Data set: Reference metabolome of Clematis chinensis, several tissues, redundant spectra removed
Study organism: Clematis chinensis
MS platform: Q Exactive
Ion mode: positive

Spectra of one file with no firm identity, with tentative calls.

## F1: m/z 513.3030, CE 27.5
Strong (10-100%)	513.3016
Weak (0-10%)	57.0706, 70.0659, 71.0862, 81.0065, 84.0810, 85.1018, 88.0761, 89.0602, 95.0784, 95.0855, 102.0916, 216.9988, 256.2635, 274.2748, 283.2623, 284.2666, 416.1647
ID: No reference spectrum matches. Ranked ion formulas (unconfirmed): C22H45N2O11+ 0.10. Low-mass fragments fit 102.0916 C5H12NO+, 95.0855 C7H11+, 89.0602 C4H9O2+, 88.0761 C4H10NO+, 85.1018 C6H13+, 84.0810 C5H10N+, 71.0862 C5H11+, 70.0659 C4H8N+, 57.0706 C4H9+.

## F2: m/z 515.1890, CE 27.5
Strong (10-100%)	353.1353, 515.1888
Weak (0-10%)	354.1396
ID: Ion formula probably C25H32NaO10+.
Assigned peaks: 515.1888 = C25H32NaO10+ precursor; 353.1353 = C19H22NaO5+

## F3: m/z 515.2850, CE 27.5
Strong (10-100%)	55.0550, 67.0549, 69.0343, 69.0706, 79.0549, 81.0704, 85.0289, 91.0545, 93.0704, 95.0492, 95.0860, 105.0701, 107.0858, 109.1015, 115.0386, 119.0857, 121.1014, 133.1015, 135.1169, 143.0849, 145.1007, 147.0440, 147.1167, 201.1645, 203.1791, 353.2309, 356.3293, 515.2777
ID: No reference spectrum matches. Ranked ion formulas (unconfirmed): C26H43O10+ 0.85. Under C26H43O10+: assigned ions: 203.1791 C15H23+, 201.1645 C15H21+, 147.1167 C11H15+, 147.0440 C9H7O2+, 145.1007 C11H13+, 143.0849 C11H11+, 135.1169 C10H15+, 133.1015 C10H13+, 121.1014 C9H13+, 119.0857 C9H11+, 115.0386 C5H7O3+, 109.1015 C8H13+, 107.0858 C8H11+, 105.0701 C8H9+, 95.0860 C7H11+, 95.0492 C6H7O+, 93.0704 C7H9+, 91.0545 C7H7+, 85.0289 C4H5O2+, 81.0704 C6H9+, 79.0549 C6H7+, 69.0706 C5H9+, 69.0343 C4H5O+, 67.0549 C5H7+, 55.0550 C4H7+.

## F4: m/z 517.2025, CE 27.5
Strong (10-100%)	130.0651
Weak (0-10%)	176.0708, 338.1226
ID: [M+NH4]+ of C22H29NO12; a weak lead is O=C(Cc1c[nH]c2ccccc12)OC1C(O)C(O)C(O)C(OC2OC(CO)C(O)C(O)C2O)C1O or something close to it. Class: Indoles and derivatives.
Candidates for C22H29NO12 [M+NH4]+, with the chance of each: 26% O=C(Cc1c[nH]c2ccccc12)OC1C(O)C(O)C(O)C(OC2OC(CO)C(O)C(O)C2O)C1O; 9% O=C(Cc1c[nH]c2ccccc12)OC1C(O)C(O)C(OC2OC(CO)C(O)C(O)C2O)C(O)C1O; 3% O=C(Cc1c[nH]c2ccccc12)OC1C(O)C(O)C(O)C(O)C1OC1OC(CO)C(O)C(O)C1O; 62% other
Assigned peaks: 338.1226 = C16H20NO7+; 176.0708 = C10H10NO2+; 130.0651 = C9H8N+

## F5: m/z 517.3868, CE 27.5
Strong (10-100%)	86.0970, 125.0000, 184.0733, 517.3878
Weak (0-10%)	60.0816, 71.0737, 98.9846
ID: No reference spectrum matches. Formula: undetermined. Low-mass fragments fit 86.0970 C5H12N+, 60.0816 C3H10N+.

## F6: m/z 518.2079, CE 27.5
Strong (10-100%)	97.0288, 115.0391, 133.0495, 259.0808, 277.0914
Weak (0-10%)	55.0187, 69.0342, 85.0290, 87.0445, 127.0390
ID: Ion formula probably C19H36NO15+. Class: Organooxygen compounds.
Candidates, with the chance of each: 16% CC(=O)OC1COC(O)C(OC2OC(C)C(O)C(OC3OC(CO)C(O)C(O)C3O)C2O)C1O as [M+NH4]+; 8% CC(=O)OCC1OC(OC2C(O)OCC(O)C2O)C(OC2OC(C)C(O)C(O)C2O)C(O)C1O as [M+NH4]+; 5% COC1OC(CN)C(OC2OC(CO)C(OC3OC(CO)C(O)C(O)C3O)C(O)C2O)C(O)C1O as [M+H]+; 71% other
Assigned peaks: 277.0914 = C11H17O8+; 259.0808 = C11H15O7+; 133.0495 = C5H9O4+; 127.0390 = C6H7O3+; 115.0391 = C5H7O3+; 97.0288 = C5H5O2+; 87.0445 = C4H7O2+; 85.0290 = C4H5O2+; 69.0342 = C4H5O+; 55.0187 = C3H3O+

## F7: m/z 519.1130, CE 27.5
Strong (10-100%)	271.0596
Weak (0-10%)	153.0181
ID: [M+H]+ of C24H22O13; probably O=C(O)CC(=O)OCC1OC(Oc2cc(O)c3c(=O)cc(-c4ccc(O)cc4)oc3c2)C(O)C(O)C1O or a near isomer.
Assigned peaks: 271.0596 = C15H11O5+; 153.0181 = C7H5O4+

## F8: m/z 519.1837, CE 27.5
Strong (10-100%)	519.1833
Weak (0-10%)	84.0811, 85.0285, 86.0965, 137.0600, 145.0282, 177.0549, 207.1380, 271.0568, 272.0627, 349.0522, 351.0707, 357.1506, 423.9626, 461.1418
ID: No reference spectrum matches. Formula: undetermined. Low-mass fragments fit 86.0965 C5H12N+, 85.0285 C4H5O2+, 84.0811 C5H10N+.

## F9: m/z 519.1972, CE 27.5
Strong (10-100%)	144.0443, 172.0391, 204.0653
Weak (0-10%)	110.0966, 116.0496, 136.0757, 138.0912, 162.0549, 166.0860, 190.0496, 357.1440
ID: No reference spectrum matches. Ranked ion formulas (unconfirmed): C25H31N2O10+ 0.74. Under C25H31N2O10+: peaks explained: 357.1440 C19H21N2O5+, 204.0653 C11H10NO3+, 190.0496 C10H8NO3+, 172.0391 C10H6NO2+, 166.0860 C9H12NO2+, 162.0549 C9H8NO2+, 144.0443 C9H6NO+, 138.0912 C8H12NO+, 136.0757 C8H10NO+, 116.0496 C8H6N+, 110.0966 C7H12N+.

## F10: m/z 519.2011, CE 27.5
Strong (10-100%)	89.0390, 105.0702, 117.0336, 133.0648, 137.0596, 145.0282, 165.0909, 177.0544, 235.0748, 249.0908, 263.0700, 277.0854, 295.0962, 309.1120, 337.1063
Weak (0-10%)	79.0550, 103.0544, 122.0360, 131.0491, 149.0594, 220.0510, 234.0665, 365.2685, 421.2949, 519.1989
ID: Ion formula probably C30H31O8+.
Assigned peaks: 519.1989 = C30H31O8+ precursor; 337.1063 = C20H17O5+; 309.1120 = C19H17O4+; 295.0962 = C18H15O4+; 277.0854 = C18H13O3+; 263.0700 = C17H11O3+; 249.0908 = C17H13O2+; 235.0748 = C16H11O2+; 177.0544 = C10H9O3+; 165.0909 = C10H13O2+; 149.0594 = C9H9O2+; 145.0282 = C9H5O2+; 137.0596 = C8H9O2+; 133.0648 = C9H9O+; 131.0491 = C9H7O+; 117.0336 = C8H5O+; 105.0702 = C8H9+; 103.0544 = C8H7+; 89.0390 = C7H5+; 79.0550 = C6H7+

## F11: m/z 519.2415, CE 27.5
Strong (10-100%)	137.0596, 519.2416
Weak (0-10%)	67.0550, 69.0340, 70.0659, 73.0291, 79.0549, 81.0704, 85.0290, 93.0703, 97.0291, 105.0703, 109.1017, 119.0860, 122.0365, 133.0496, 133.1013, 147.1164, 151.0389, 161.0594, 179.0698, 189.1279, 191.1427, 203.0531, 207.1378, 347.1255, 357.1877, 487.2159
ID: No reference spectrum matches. Ranked ion formulas (unconfirmed): C28H39O7S+ 0.15; C22H40NaO12+ 0.11. Precursor loses CH4O to 487.2159, C6H10O5 to 357.1877. Low-mass fragments fit 147.1164 C11H15+, 133.1013 C10H13+, 119.0860 C9H11+, 109.1017 C8H13+, 105.0703 C8H9+, 97.0291 C5H5O2+, 93.0703 C7H9+, 85.0290 C4H5O2+, 81.0704 C6H9+, 79.0549 C6H7+, 73.0291 C3H5O2+, 70.0659 C4H8N+, 69.0340 C4H5O+, 67.0550 C5H7+.

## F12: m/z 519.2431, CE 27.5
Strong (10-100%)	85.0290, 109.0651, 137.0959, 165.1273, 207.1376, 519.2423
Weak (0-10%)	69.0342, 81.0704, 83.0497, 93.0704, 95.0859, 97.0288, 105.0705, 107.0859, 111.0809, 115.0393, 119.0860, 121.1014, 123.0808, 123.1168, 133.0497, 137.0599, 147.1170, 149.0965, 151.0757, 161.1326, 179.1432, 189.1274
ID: Likely formula C24H38O12 ([M+H]+, ion C24H39O12+).
Candidates for C24H38O12 [M+H]+, with the chance of each: 18% CC(=O)C=CC12OC1(C)CC(OC1OC(COC3OCC(O)(CO)C3O)C(O)C(O)C1O)CC2(C)C; 82% other
Assigned peaks: 519.2423 = C24H39O12+ precursor; 207.1376 = C13H19O2+; 189.1274 = C13H17O+; 179.1432 = C12H19O+; 165.1273 = C11H17O+; 161.1326 = C12H17+; 151.0757 = C9H11O2+; 149.0965 = C10H13O+; 147.1170 = C11H15+; 137.0959 = C9H13O+; 137.0599 = C8H9O2+; 133.0497 = C5H9O4+; 123.1168 = C9H15+; 123.0808 = C8H11O+; 121.1014 = C9H13+; 119.0860 = C9H11+; 115.0393 = C5H7O3+; 111.0809 = C7H11O+; 109.0651 = C7H9O+; 107.0859 = C8H11+; 105.0705 = C8H9+; 97.0288 = C5H5O2+; 95.0859 = C7H11+; 93.0704 = C7H9+; 85.0290 = C4H5O2+; 83.0497 = C5H7O+; 81.0704 = C6H9+; 69.0342 = C4H5O+

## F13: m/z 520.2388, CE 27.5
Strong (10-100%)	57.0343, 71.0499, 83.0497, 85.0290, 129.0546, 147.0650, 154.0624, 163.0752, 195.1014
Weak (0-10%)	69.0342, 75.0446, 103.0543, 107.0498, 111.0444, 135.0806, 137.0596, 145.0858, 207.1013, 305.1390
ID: [M+NH4]+ of C23H34O12; a weak lead is C=CCc1cc(OC)c(OC2OC(COC3OC(C)C(O)C(O)C3O)C(O)C(O)C2O)c(OC)c1 or something close to it.
Candidates for C23H34O12 [M+NH4]+, with the chance of each: 38% C=CCc1cc(OC)c(OC2OC(COC3OC(C)C(O)C(O)C3O)C(O)C(O)C2O)c(OC)c1; 62% other
Assigned peaks: 207.1013 = C12H15O3+; 195.1014 = C11H15O3+; 163.0752 = C10H11O2+; 154.0624 = C8H10O3+•; 147.0650 = C6H11O4+; 145.0858 = C7H13O3+; 137.0596 = C8H9O2+; 135.0806 = C9H11O+; 129.0546 = C6H9O3+; 111.0444 = C6H7O2+; 107.0498 = C7H7O+; 103.0543 = C8H7+; 85.0290 = C4H5O2+; 83.0497 = C5H7O+; 75.0446 = C3H7O2+; 71.0499 = C4H7O+; 69.0342 = C4H5O+; 57.0343 = C3H5O+

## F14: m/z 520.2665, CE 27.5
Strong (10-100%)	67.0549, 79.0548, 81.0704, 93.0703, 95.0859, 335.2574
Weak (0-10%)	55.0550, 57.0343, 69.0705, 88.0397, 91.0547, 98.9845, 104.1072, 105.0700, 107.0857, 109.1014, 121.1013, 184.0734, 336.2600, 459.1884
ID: Ion formula probably C24H43NO9P+. Class: Glycerophospholipids.
Assigned peaks: 335.2574 = C21H35O3+; 184.0734 = C5H15NO4P+; 121.1013 = C9H13+; 109.1014 = C8H13+; 107.0857 = C8H11+; 105.0700 = C8H9+; 104.1072 = C5H14NO+; 98.9845 = H4O4P+; 95.0859 = C7H11+; 93.0703 = C7H9+; 91.0547 = C7H7+; 88.0397 = C3H6NO2+; 81.0704 = C6H9+; 79.0548 = C6H7+; 69.0705 = C5H9+; 67.0549 = C5H7+; 57.0343 = C3H5O+; 55.0550 = C4H7+

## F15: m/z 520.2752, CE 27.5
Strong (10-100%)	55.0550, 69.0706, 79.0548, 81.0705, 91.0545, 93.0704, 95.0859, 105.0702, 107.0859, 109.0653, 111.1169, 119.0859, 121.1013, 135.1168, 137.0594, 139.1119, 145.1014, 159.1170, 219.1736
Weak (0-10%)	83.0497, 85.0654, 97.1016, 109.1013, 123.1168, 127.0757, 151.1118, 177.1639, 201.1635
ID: Likely formula C24H38O11 ([M+NH4]+, ion C24H42NO11+).
Assigned peaks: 219.1736 = C15H23O+; 201.1635 = C15H21+; 177.1639 = C13H21+; 159.1170 = C12H15+; 151.1118 = C10H15O+; 145.1014 = C11H13+; 139.1119 = C9H15O+; 137.0594 = C8H9O2+; 135.1168 = C10H15+; 127.0757 = C7H11O2+; 123.1168 = C9H15+; 121.1013 = C9H13+; 119.0859 = C9H11+; 111.1169 = C8H15+; 109.1013 = C8H13+; 109.0653 = C7H9O+; 107.0859 = C8H11+; 105.0702 = C8H9+; 97.1016 = C7H13+; 95.0859 = C7H11+; 93.0704 = C7H9+; 91.0545 = C7H7+; 85.0654 = C5H9O+; 83.0497 = C5H7O+; 81.0705 = C6H9+; 79.0548 = C6H7+; 69.0706 = C5H9+; 55.0550 = C4H7+

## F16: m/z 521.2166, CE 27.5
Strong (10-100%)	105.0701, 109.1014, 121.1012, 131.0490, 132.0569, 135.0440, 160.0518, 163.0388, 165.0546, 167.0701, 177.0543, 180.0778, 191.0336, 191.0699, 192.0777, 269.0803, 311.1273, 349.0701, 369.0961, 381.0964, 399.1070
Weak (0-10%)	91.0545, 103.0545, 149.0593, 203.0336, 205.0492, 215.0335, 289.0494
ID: Ion formula probably C30H33O8+.
Assigned peaks: 399.1070 = C21H19O8+; 381.0964 = C21H17O7+; 369.0961 = C20H17O7+; 349.0701 = C20H13O6+; 311.1273 = C19H19O4+; 269.0803 = C16H13O4+; 215.0335 = C12H7O4+; 205.0492 = C11H9O4+; 203.0336 = C11H7O4+; 192.0777 = C11H12O3+•; 191.0699 = C11H11O3+; 191.0336 = C10H7O4+; 180.0778 = C10H12O3+•; 177.0543 = C10H9O3+; 167.0701 = C9H11O3+; 165.0546 = C9H9O3+; 163.0388 = C9H7O3+; 160.0518 = C10H8O2+•; 149.0593 = C9H9O2+; 135.0440 = C8H7O2+; 132.0569 = C9H8O+•; 131.0490 = C9H7O+; 121.1012 = C9H13+; 109.1014 = C8H13+; 105.0701 = C8H9+; 103.0545 = C8H7+; 91.0545 = C7H7+

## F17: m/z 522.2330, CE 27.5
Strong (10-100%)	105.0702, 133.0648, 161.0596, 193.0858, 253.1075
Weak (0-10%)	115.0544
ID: Likely formula C26H32O10 ([M+NH4]+, ion C26H36NO10+).
Assigned peaks: 253.1075 = C13H17O5+; 193.0858 = C11H13O3+; 161.0596 = C10H9O2+; 133.0648 = C9H9O+; 115.0544 = C9H7+; 105.0702 = C8H9+

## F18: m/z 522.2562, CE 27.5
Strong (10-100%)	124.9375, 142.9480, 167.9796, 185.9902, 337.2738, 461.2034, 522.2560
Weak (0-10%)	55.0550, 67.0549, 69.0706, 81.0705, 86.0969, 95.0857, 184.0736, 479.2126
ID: Ion formula probably C23H40NO12+. The call may need more than this one scan. Much of the strong signal is not assigned to this ion.

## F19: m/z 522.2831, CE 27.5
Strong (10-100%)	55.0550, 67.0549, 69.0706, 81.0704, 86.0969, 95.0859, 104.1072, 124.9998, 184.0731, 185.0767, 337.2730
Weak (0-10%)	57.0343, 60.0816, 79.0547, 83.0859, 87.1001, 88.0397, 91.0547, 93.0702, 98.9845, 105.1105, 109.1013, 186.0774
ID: A weak lead: LPS 18:2, C24H44NO9P, [M+H]+.
Assigned peaks: 337.2730 = C21H37O3+; 184.0731 = C5H15NO4P+; 124.9998 = C2H6O4P+; 109.1013 = C8H13+; 104.1072 = C5H14NO+; 98.9845 = H4O4P+; 95.0859 = C7H11+; 93.0702 = C7H9+; 91.0547 = C7H7+; 88.0397 = C3H6NO2+; 86.0969 = C5H12N+; 83.0859 = C6H11+; 81.0704 = C6H9+; 79.0547 = C6H7+; 69.0706 = C5H9+; 67.0549 = C5H7+; 60.0816 = C3H10N+; 57.0343 = C3H5O+; 55.0550 = C4H7+
